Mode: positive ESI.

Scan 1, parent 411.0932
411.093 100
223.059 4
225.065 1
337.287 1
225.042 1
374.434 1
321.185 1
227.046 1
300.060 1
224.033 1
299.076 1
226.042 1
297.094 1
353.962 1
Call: Ion formula probably C22H16N2NaO5+. This scan alone may not settle the call. Retention 8.0 min.
Assigned peaks: 411.093 = precursor; 300.060 = C17H11NNaO3+; 225.065 = C13H9N2O2+; 223.059 = C11H11O5+

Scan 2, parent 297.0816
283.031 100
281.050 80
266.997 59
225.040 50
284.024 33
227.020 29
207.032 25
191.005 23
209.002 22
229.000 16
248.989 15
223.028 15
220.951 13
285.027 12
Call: Ion formula probably C21H14P+. May be an in-source fragment. Some main peaks are unassigned, so the spectrum may be mixed. Retention 8.0 min.

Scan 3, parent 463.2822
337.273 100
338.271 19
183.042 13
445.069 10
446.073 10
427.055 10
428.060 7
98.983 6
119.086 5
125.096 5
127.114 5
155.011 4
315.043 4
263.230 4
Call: [M+H]+ of C23H43O7P; probably CCCCCC=CCC=CCCCCCCCC(=O)OCC(O)COP(=O)(O)OCC or a near isomer. Class: Glycerophospholipids. Retention 8.0 min.
Candidates for C23H43O7P [M+H]+, with the chance of each: CCCCCC=CCC=CCCCCCCCC(=O)OCC(O)COP(=O)(O)OCC: 71%; something else: 29%
Assigned peaks: 337.273 = C21H37O3+; 183.042 = C5H12O5P+; 125.096 = C8H13O+; 119.086 = C9H11+; 98.983 = H4O4P+

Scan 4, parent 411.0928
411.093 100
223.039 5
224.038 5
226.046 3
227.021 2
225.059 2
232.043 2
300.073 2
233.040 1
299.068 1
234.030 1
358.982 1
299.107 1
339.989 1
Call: Ion formula probably C22H16N2NaO5+. This scan alone may not settle the call. Retention 8.0 min.
Assigned peaks: 411.093 = precursor; 299.107 = C21H15O2+; 226.046 = C11H9NNaO3+

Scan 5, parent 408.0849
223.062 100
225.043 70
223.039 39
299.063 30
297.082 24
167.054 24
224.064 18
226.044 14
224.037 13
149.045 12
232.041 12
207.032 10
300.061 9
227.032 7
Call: Likely siloxane background ion. Retention 8.0 min.

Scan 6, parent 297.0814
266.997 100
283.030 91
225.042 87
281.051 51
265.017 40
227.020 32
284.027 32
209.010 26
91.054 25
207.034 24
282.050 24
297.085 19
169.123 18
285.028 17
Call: Low-mass fragments fit 91.054 C7H7+. Retention 8.0 min.

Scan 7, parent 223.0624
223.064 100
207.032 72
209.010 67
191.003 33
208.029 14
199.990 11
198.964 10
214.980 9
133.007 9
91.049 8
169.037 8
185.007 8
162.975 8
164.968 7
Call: Likely siloxane background ion. This scan alone may not settle the call. Retention 8.0 min.

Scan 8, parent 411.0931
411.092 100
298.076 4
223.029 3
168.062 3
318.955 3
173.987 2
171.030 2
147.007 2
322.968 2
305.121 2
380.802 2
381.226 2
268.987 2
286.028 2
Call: Ion formula probably C22H16N2NaO5+. This scan alone may not settle the call. Retention 8.0 min.

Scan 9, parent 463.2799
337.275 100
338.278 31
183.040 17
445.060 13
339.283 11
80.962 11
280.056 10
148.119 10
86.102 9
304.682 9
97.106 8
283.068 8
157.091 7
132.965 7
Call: [M+H]+ of C23H43O7P; probably CCCCCC=CCC=CCCCCCCCC(=O)OCC(O)COP(=O)(O)OCC or a near isomer. Retention 8.0 min.
Candidates for C23H43O7P [M+H]+, with the chance of each: CCCCCC=CCC=CCCCCCCCC(=O)OCC(O)COP(=O)(O)OCC: 71%; something else: 29%
Assigned peaks: 337.275 = C21H37O3+; 183.040 = C5H12O5P+

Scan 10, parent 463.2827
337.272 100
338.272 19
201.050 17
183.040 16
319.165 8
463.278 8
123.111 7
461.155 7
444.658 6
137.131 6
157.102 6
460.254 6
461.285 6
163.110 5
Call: [M+H]+ of C23H43O7P; probably CCCCCC=CCC=CCCCCCCCC(=O)OCC(O)COP(=O)(O)OCC or a near isomer. Class: Glycerophospholipids. Retention 8.0 min.
Candidates for C23H43O7P [M+H]+, with the chance of each: CCCCCC=CCC=CCCCCCCCC(=O)OCC(O)COP(=O)(O)OCC: 81%; something else: 19%
Assigned peaks: 463.278 = precursor; 337.272 = C21H37O3+; 319.165 = C15H28O5P+; 201.050 = C5H14O6P+; 183.040 = C5H12O5P+; 157.102 = C12H13+; 137.131 = C10H17+

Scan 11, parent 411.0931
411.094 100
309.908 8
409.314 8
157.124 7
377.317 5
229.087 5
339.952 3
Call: Ion formula probably C22H16N2NaO5+. This scan alone may not settle the call. Retention 8.0 min.

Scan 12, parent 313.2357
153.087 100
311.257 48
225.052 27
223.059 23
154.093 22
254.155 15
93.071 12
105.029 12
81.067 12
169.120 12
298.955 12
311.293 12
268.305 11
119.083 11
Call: Ion formula probably C18H33O4+. This scan alone may not settle the call. Some main peaks are unassigned, so the spectrum may be mixed. Retention 8.0 min.

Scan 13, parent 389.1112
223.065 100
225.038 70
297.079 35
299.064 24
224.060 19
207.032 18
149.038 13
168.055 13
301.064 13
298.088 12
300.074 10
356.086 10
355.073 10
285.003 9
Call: Ion formula probably C20H16F3N2O3+. Retention 8.1 min.
Assigned peaks: 301.064 = C17H11F2O3+; 298.088 = C17H13FNO3+; 223.065 = C14H8FN2+

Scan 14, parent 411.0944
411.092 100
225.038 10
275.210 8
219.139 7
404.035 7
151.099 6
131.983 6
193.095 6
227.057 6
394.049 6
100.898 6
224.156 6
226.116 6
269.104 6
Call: Ion formula probably C22H16N2NaO5+. This scan alone may not settle the call. Retention 8.1 min.

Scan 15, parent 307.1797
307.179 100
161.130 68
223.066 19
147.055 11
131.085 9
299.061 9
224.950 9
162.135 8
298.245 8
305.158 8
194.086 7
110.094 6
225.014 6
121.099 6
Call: Ion formula C20H23N2O+; adduct and structure open. Retention 8.2 min.

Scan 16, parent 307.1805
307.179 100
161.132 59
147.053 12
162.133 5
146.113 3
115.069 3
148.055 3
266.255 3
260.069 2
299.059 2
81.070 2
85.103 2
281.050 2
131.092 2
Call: Ion formula C20H23N2O+; adduct and structure open. This scan alone may not settle the call. Retention 8.2 min.
Assigned peaks: 307.179 = precursor; 161.132 = C12H17+

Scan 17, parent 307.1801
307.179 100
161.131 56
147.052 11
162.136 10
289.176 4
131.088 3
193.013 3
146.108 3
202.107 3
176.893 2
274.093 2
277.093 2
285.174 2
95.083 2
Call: Ion formula C20H23N2O+; adduct and structure open. This scan alone may not settle the call. Retention 8.2 min.

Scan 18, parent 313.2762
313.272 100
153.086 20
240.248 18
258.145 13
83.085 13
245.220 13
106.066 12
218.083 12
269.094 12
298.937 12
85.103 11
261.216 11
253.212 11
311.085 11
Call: Ion formula probably C19H37O3+. This scan alone may not settle the call. Some main peaks are unassigned, so the spectrum may be mixed. Retention 8.4 min.

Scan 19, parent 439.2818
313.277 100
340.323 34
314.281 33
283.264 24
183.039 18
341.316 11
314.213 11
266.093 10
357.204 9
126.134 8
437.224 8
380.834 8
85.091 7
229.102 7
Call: Ion formula probably C21H44O7P+. Retention 8.4 min.

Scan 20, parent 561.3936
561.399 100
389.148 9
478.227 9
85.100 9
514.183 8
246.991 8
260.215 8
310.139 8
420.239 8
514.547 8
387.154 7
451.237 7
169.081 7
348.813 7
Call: Ion formula probably C28H58NaO9+. This ion alone may not settle the call. Retention 8.4 min.

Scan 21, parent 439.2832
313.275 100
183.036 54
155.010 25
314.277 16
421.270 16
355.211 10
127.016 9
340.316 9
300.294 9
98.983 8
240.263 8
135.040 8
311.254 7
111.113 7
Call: C21H44O7P+; most likely C21H43O7P as [M+H]+. No structure assigned. Class: Glycerophospholipids. Retention 8.5 min.
Candidates for C21H43O7P [M+H]+, with the chance of each: CCCCCCCCCCCCCCCC(=O)OCC(O)COP(=O)(O)OCC: 38%; CCCCCCCCCCCCCCCC(=O)OCC(O)COP(=O)(OC)OC: 24%; something else: 38%
Assigned peaks: 421.270 = C21H42O6P+; 313.275 = C19H37O3+; 155.010 = C3H8O5P+; 127.016 = C2H8O4P+; 98.983 = H4O4P+

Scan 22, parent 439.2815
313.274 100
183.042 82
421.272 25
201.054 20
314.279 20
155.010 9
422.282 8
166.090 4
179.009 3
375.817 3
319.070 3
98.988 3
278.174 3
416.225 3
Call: [M+H]+ of C21H43O7P; a weak lead is CCCCCCCCCCCCCCCC(=O)OCC(O)COP(=O)(O)OCC or something close to it. Class: Glycerophospholipids. Retention 8.5 min.
Candidates for C21H43O7P [M+H]+, with the chance of each: CCCCCCCCCCCCCCCC(=O)OCC(O)COP(=O)(O)OCC: 58%; CCCCCCCCCCCCCCCC(=O)OCC(O)COP(=O)(OC)OC: 9%; something else: 33%
Assigned peaks: 421.272 = C21H42O6P+; 313.274 = C19H37O3+; 183.042 = C5H12O5P+; 155.010 = C3H8O5P+

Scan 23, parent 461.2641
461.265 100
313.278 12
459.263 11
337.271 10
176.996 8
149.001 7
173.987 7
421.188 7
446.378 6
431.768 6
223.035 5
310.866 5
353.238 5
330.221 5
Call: Ion formula C21H43NaO7P+; adduct and structure open. This ion alone may not settle the call. Retention 8.5 min.

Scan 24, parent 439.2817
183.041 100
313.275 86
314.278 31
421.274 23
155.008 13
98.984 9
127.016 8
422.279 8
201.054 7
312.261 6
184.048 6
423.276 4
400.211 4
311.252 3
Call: [M+H]+ of C21H43O7P; a weak lead is CCCCCCCCCCCCCCCC(=O)OCC(O)COP(=O)(O)OCC or something close to it. Class: Glycerophospholipids. Retention 8.5 min.
Candidates for C21H43O7P [M+H]+, with the chance of each: CCCCCCCCCCCCCCCC(=O)OCC(O)COP(=O)(O)OCC: 64%; CCCCCCCCCCCCCCCC(=O)OCC(O)COP(=O)(OC)OC: 7%; something else: 29%
Assigned peaks: 313.275 = C19H37O3+; 183.041 = C5H12O5P+; 98.984 = H4O4P+

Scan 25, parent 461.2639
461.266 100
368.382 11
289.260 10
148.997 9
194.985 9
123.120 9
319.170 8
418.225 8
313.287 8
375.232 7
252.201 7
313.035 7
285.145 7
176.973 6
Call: Ion formula probably C21H43NaO7P+. This ion alone may not settle the call. Retention 8.5 min.

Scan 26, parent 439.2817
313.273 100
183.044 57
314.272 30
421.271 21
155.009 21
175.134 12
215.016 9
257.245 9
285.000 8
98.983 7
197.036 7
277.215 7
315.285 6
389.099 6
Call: [M+H]+ of C21H43O7P; a weak lead is CCCCCCCCCCCCCCCC(=O)OCC(O)COP(=O)(O)OCC or something close to it. Class: Glycerophospholipids. Retention 8.6 min.
Candidates for C21H43O7P [M+H]+, with the chance of each: CCCCCCCCCCCCCCCC(=O)OCC(O)COP(=O)(O)OCC: 56%; CCCCCCCCCCCCCCCC(=O)OCC(O)COP(=O)(OC)OC: 9%; something else: 35%
Assigned peaks: 421.271 = C21H42O6P+; 313.273 = C19H37O3+; 277.215 = C18H29O2+; 257.245 = C16H33O2+; 197.036 = C9H10O3P+; 175.134 = C9H19O3+; 155.009 = C3H8O5P+; 98.983 = H4O4P+

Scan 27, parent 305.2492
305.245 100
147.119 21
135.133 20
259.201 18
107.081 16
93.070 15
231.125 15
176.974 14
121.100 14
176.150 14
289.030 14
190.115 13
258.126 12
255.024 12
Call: Ion formula C20H33O2+; adduct and structure open. This scan alone may not settle the call. Some main peaks are unassigned, so the spectrum may be mixed. Retention 8.7 min.

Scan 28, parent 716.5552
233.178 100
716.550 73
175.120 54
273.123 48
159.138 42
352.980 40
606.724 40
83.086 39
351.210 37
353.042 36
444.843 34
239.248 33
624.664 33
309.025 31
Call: Low-mass fragments fit 159.138 C9H19O2+, 83.086 C6H11+. Retention 8.7 min.

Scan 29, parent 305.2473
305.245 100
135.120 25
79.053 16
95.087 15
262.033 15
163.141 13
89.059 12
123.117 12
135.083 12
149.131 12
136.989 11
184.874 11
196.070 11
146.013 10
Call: Ion formula probably C20H33O2+. Retention 8.7 min.

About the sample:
Organism: Citrus sinensis
Acquired on: maXis 4G
Study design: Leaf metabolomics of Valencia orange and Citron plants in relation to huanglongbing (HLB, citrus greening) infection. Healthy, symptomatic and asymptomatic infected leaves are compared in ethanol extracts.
Strain: Valencia orange
Material: leaf
Extract: ethanol
Title: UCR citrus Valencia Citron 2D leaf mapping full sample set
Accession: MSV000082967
